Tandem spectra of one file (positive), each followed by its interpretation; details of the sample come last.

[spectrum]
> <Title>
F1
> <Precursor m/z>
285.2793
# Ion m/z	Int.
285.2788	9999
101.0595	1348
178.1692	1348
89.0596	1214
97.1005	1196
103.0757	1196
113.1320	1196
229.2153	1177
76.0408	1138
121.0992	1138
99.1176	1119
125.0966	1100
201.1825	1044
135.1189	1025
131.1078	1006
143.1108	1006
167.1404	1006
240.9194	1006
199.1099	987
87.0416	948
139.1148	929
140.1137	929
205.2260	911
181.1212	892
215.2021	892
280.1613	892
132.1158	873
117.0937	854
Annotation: Ion formula probably C18H37O2+. Observed at 498 s.

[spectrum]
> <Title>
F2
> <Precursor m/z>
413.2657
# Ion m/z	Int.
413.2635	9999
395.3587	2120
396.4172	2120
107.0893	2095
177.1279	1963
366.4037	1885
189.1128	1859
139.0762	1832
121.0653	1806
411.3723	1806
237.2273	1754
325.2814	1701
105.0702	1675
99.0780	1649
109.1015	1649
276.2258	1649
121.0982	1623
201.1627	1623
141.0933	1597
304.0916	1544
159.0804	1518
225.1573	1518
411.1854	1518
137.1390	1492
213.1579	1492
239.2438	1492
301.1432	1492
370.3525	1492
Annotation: Ion formula probably C24H38NaO4+. A better scan would help confirm this. Observed at 510 s.

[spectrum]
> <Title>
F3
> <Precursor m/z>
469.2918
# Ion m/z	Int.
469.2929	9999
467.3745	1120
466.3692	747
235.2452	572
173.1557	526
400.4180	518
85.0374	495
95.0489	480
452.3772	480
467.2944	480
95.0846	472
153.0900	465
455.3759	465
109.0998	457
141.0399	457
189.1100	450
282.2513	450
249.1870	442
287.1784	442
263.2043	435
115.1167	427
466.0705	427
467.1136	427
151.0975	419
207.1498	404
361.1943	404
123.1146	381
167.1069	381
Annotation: Ion formula probably C27H42NaO5+. Another ion of the same compound would help confirm this. Observed at 510 s.

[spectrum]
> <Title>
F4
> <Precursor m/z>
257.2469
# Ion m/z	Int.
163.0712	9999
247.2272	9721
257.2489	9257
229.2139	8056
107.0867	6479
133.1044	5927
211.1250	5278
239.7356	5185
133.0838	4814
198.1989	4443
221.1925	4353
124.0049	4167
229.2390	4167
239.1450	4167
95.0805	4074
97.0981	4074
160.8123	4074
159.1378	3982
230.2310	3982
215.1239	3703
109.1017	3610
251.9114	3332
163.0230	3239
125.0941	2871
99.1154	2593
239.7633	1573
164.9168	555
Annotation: Ion formula probably C16H33O2+. A better scan would help confirm this. Some main peaks are unassigned, so the spectrum may be mixed. Observed at 502 s.

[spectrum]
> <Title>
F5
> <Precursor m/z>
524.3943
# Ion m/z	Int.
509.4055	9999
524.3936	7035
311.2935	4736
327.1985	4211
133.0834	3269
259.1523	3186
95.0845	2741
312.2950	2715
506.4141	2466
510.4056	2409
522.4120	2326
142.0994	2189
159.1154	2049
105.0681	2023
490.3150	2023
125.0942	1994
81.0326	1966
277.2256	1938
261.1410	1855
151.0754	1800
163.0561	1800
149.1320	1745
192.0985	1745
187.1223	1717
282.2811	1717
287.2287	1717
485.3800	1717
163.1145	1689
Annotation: Small ions: 149.1320 C11H17+. No confident formula. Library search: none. Observed at 501 s.

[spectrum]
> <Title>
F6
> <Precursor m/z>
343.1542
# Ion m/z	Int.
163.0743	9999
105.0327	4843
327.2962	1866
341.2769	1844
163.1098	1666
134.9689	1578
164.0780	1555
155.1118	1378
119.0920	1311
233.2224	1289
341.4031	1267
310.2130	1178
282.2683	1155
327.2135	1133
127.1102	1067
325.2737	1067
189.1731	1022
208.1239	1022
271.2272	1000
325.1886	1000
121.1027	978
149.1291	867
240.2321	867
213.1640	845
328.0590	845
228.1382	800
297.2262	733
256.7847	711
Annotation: Likely Di(propylene glycol) dibenzoate, CC(COCC(C)OC(=O)c1ccccc1)OC(=O)c1ccccc1 or a close isomer (C20H22O5, [M+H]+). Observed at 504 s.

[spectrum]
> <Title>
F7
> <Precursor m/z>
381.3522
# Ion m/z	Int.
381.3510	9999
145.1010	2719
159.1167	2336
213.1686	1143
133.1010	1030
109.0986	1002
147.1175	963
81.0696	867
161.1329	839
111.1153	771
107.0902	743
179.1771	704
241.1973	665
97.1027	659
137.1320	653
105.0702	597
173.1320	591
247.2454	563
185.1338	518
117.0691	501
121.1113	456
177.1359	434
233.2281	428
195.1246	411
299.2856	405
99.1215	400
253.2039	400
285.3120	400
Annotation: Ion formula probably C28H45+. Observed at 498 s.

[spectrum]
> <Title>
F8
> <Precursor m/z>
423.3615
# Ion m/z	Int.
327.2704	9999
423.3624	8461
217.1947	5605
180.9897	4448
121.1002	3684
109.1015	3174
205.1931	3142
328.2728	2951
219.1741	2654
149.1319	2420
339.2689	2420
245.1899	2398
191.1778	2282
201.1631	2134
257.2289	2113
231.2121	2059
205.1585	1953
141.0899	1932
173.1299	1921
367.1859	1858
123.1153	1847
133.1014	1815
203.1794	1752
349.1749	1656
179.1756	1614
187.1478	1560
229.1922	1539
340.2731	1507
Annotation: C30H47O+; most likely C30H46O as [M+H]+. No structure assigned. Estimated probability 0.78. Observed at 508 s.
Assigned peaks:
  109.1015 = C8H13+
  121.1002 = C9H13+
  133.1014 = C10H13+
  149.1319 = C11H17+
  187.1478 = C14H19+
  201.1631 = C15H21+
  203.1794 = C15H23+
  205.1585 = C14H21O+
  217.1947 = C16H25+
  219.1741 = C15H23O+
  231.2121 = C17H27+ (C13H20O lost)
  245.1899 = C17H25O+ (C13H22 lost)
  327.2704 = C23H35O+ (C7H12 lost)
  339.2689 = C24H35O+ (C6H12 lost)
  423.3624 = C30H47O+ (precursor)

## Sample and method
Organism: Homo sapiens
Instrument: maXis
Preparation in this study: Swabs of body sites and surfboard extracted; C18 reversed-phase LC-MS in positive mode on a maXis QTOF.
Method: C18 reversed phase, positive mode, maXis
Material: skin swab: Ear
Data set: Surferbiome Ireland
Repository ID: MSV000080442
